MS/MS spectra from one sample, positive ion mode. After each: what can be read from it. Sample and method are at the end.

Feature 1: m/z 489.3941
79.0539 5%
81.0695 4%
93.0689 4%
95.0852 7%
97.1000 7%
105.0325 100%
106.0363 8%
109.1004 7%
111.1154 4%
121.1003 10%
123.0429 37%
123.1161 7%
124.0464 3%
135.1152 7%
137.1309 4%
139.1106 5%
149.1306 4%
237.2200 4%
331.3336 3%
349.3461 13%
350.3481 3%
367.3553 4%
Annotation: Best ion formula, uncertain: C31H53O4+. RT 590 s.
Peaks:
  367.3553 = C24H47O2+ loss of C7H6O2
  349.3461 = C24H45O+ loss of C7H8O3
  237.2200 = C16H29O+
  139.1106 = C9H15O+
  135.1152 = C10H15+
  123.1161 = C9H15+
  123.0429 = C7H7O2+
  121.1003 = C9H13+
  109.1004 = C8H13+
  105.0325 = C7H5O+
  97.1000 = C7H13+
  95.0852 = C7H11+
  93.0689 = C7H9+
  79.0539 = C6H7+

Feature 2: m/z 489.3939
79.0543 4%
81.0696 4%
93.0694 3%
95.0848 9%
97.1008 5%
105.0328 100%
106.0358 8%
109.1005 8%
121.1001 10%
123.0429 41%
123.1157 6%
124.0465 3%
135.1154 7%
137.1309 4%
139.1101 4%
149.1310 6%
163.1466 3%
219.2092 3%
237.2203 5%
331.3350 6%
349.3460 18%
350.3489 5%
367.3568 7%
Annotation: Best ion formula, uncertain: C31H53O4+. RT 589 s.
Peaks:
  367.3568 = C24H47O2+ loss of C7H6O2
  349.3460 = C24H45O+ loss of C7H8O3
  331.3350 = C24H43+ loss of C7H10O4
  237.2203 = C16H29O+
  149.1310 = C11H17+
  139.1101 = C9H15O+
  137.1309 = C10H17+
  135.1154 = C10H15+
  123.1157 = C9H15+
  123.0429 = C7H7O2+
  121.1001 = C9H13+
  109.1005 = C8H13+
  105.0328 = C7H5O+
  97.1008 = C7H13+
  95.0848 = C7H11+

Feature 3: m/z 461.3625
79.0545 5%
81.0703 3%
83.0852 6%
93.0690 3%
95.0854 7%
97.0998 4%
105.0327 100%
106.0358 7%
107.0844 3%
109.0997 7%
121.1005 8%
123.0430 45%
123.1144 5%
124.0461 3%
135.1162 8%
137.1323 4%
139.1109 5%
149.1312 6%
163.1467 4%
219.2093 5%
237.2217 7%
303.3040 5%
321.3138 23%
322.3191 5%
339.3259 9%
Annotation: Best ion formula, uncertain: C29H49O4+. RT 564 s.
Peaks:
  339.3259 = C22H43O2+ loss of C7H6O2
  321.3138 = C22H41O+ loss of C7H8O3
  303.3040 = C22H39+ loss of C7H10O4
  237.2217 = C16H29O+
  219.2093 = C16H27+
  149.1312 = C11H17+
  139.1109 = C9H15O+
  135.1162 = C10H15+
  123.1144 = C9H15+
  123.0430 = C7H7O2+
  121.1005 = C9H13+
  109.0997 = C8H13+
  105.0327 = C7H5O+
  97.0998 = C7H13+
  95.0854 = C7H11+
  83.0852 = C6H11+
  79.0545 = C6H7+

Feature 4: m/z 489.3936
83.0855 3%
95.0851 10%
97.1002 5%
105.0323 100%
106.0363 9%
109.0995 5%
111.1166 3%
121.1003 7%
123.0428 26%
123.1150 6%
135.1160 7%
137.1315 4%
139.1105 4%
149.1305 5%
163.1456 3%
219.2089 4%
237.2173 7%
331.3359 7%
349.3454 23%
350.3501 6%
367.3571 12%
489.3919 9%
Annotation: Best ion formula, uncertain: C31H53O4+. RT 583 s.
Peaks:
  489.3919 = precursor
  367.3571 = C24H47O2+ loss of C7H6O2
  349.3454 = C24H45O+ loss of C7H8O3
  331.3359 = C24H43+ loss of C7H10O4
  237.2173 = C16H29O+
  149.1305 = C11H17+
  135.1160 = C10H15+
  123.1150 = C9H15+
  123.0428 = C7H7O2+
  121.1003 = C9H13+
  109.0995 = C8H13+
  105.0323 = C7H5O+
  97.1002 = C7H13+
  95.0851 = C7H11+

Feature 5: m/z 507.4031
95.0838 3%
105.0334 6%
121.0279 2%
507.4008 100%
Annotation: Best ion formula, uncertain: C31H55O5+. Another ion of the same compound would help confirm this. RT 592 s.
Peaks:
  507.4008 = precursor
  121.0279 = C7H5O2+
  105.0334 = C7H5O+
  95.0838 = C7H11+

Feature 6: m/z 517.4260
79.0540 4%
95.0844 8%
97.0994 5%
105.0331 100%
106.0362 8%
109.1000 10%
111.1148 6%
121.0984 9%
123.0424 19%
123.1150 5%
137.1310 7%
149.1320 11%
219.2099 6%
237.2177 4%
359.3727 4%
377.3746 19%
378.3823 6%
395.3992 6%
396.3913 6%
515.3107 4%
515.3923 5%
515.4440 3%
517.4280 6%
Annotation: By mass alone: 149.1320 C11H17+, 111.1148 C8H15+. No formula scored well. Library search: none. RT 612 s.

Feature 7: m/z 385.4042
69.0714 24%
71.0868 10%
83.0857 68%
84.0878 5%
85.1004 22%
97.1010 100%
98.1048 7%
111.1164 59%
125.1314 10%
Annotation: Ranked ion formulas (unconfirmed): C25H53O2+ (79% of fragment height). The first would be C25H52O2 as [M+H]+. If C25H53O2+: fragment formulas: 125.1314 C9H17+, 111.1164 C8H15+, 97.1010 C7H13+, 85.1004 C6H13+, 83.0857 C6H11+, 71.0868 C5H11+. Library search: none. RT 611 s.

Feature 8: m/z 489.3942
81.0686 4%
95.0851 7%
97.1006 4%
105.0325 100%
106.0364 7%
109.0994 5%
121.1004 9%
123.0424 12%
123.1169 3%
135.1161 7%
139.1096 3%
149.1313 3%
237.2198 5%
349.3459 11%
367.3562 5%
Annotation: Best ion formula, uncertain: C31H53O4+. RT 585 s.
Peaks:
  367.3562 = C24H47O2+ loss of C7H6O2
  349.3459 = C24H45O+ loss of C7H8O3
  237.2198 = C16H29O+
  135.1161 = C10H15+
  123.0424 = C7H7O2+
  121.1004 = C9H13+
  109.0994 = C8H13+
  105.0325 = C7H5O+
  95.0851 = C7H11+
  81.0686 = C6H9+

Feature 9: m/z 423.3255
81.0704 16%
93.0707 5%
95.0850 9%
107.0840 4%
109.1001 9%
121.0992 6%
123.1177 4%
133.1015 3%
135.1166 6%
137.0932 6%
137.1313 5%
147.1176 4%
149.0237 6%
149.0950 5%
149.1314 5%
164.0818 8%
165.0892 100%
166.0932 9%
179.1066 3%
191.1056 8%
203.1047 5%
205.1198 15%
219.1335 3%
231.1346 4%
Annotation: Best ion formula, uncertain: C29H43O2+. This scan alone may not settle the call. RT 607 s.
Structure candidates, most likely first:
  26% Vatiquinone, CC(C)=CCCC(C)=CCCC(C)=CCCC(C)(O)CCC1=C(C)C(=O)C(C)=C(C)C1=O as [M+H-H2O]+
  8% CC(C)=CCCC(C)=CC=CC(C)=CCCC1(C)CCc2c(C)c(O)c(C)c(C)c2O1 as [M+H]+
  66% something else
Peaks:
  205.1198 = C13H17O2+
  203.1047 = C13H15O2+
  191.1056 = C12H15O2+
  165.0892 = C10H13O2+
  149.1314 = C11H17+
  149.0950 = C10H13O+
  147.1176 = C11H15+
  137.1313 = C10H17+
  135.1166 = C10H15+
  121.0992 = C9H13+
  109.1001 = C8H13+
  95.0850 = C7H11+
  93.0707 = C7H9+
  81.0704 = C6H9+

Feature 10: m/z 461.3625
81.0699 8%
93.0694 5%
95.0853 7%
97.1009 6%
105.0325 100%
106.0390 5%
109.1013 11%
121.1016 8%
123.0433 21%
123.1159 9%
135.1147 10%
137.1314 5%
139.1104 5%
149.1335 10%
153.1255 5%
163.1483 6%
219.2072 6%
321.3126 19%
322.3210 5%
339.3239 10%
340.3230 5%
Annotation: Best ion formula, uncertain: C29H49O4+. RT 558 s.
Peaks:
  339.3239 = C22H43O2+ loss of C7H6O2
  321.3126 = C22H41O+ loss of C7H8O3
  219.2072 = C16H27+
  163.1483 = C12H19+
  153.1255 = C10H17O+
  139.1104 = C9H15O+
  137.1314 = C10H17+
  135.1147 = C10H15+
  123.1159 = C9H15+
  123.0433 = C7H7O2+
  121.1016 = C9H13+
  109.1013 = C8H13+
  105.0325 = C7H5O+
  97.1009 = C7H13+
  95.0853 = C7H11+
  93.0694 = C7H9+
  81.0699 = C6H9+

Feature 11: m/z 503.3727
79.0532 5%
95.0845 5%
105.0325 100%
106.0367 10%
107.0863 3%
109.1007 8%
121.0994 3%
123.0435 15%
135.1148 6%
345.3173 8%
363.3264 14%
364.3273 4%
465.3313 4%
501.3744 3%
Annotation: Best ion formula, uncertain: C31H51O5+. RT 573 s.
Peaks:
  363.3264 = C24H43O2+ loss of C7H8O3
  135.1148 = C10H15+
  123.0435 = C7H7O2+
  109.1007 = C8H13+
  105.0325 = C7H5O+
  95.0845 = C7H11+
  79.0532 = C6H7+

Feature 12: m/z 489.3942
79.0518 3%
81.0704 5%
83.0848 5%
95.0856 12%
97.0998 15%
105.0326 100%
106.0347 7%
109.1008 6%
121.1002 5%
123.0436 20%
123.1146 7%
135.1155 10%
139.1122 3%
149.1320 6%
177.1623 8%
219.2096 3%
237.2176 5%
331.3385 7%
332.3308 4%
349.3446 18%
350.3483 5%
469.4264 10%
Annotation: Best ion formula, uncertain: C31H53O4+. RT 582 s.
Peaks:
  349.3446 = C24H45O+ loss of C7H8O3
  237.2176 = C16H29O+
  177.1623 = C13H21+
  149.1320 = C11H17+
  135.1155 = C10H15+
  123.1146 = C9H15+
  123.0436 = C7H7O2+
  121.1002 = C9H13+
  109.1008 = C8H13+
  105.0326 = C7H5O+
  97.0998 = C7H13+
  95.0856 = C7H11+
  83.0848 = C6H11+
  81.0704 = C6H9+

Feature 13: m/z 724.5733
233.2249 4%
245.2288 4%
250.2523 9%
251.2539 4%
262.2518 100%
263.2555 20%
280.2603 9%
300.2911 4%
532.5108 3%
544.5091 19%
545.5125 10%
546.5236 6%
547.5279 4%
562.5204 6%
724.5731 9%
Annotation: Tentatively the lipid HexCer 36:3;O2 (C42H77NO8, [M+H]+). RT 628 s.
Peaks:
  724.5731 = precursor
  562.5204 = C36H68NO3+ loss of C6H10O5
  546.5236 = C36H68NO2+ loss of C6H10O6
  545.5125 = C33H69O5+ loss of C9H9NO3
  544.5091 = C36H66NO2+ loss of C6H12O6
  300.2911 = C18H38NO2+
  280.2603 = C18H34NO+
  262.2518 = C18H32N+
  250.2523 = C17H32N+
  233.2249 = C17H29+

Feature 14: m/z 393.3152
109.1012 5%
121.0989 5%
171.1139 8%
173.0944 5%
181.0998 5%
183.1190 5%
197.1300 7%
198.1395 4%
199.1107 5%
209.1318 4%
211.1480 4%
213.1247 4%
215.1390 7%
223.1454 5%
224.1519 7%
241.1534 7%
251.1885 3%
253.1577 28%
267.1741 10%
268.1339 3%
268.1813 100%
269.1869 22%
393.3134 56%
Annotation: Best ion formula, uncertain: C28H41O+. The call may need more than this one scan. RT 625 s.
Structure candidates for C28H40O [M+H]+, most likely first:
  18% Ergosta-4,6,8(14),22-tetraen-3-one, CC(C)C(C)C=CC(C)C1CCC2=C3C=CC4=CC(=O)CCC4(C)C3CCC21C
  82% something else
Peaks:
  393.3134 = precursor
  267.1741 = C19H23O+ loss of C9H18
  253.1577 = C18H21O+ loss of C10H20
  223.1454 = C17H19+ loss of C11H22O
  215.1390 = C15H19O+ loss of C13H22
  213.1247 = C15H17O+ loss of C13H24
  209.1318 = C16H17+ loss of C12H24O
  199.1107 = C14H15O+ loss of C14H26
  197.1300 = C15H17+ loss of C13H24O
  181.0998 = C14H13+
  173.0944 = C12H13O+
  171.1139 = C13H15+
  121.0989 = C9H13+
  109.1012 = C8H13+

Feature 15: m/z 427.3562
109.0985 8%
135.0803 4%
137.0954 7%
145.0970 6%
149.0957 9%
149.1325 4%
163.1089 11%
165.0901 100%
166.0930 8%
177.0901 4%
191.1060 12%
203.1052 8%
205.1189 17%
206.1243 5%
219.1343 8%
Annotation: Best ion formula, uncertain: C29H47O2+. Another ion of the same compound would help confirm this. RT 617 s.
Peaks:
  219.1343 = C14H19O2+
  205.1189 = C13H17O2+
  203.1052 = C13H15O2+
  191.1060 = C12H15O2+
  177.0901 = C11H13O2+
  165.0901 = C10H13O2+
  163.1089 = C11H15O+
  149.1325 = C11H17+
  149.0957 = C10H13O+
  137.0954 = C9H13O+

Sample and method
Source given for the study: food metagenome
Instrument: maXis
Preparation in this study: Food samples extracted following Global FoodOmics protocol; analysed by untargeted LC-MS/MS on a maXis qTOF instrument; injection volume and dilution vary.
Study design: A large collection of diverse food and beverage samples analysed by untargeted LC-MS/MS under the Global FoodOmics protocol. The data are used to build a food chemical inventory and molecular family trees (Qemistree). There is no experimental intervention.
Method: dilution 1x
Material: husk of betel nut
Study: GFOP - subsets - Qemistree
Tags: food, global foodomics
Repository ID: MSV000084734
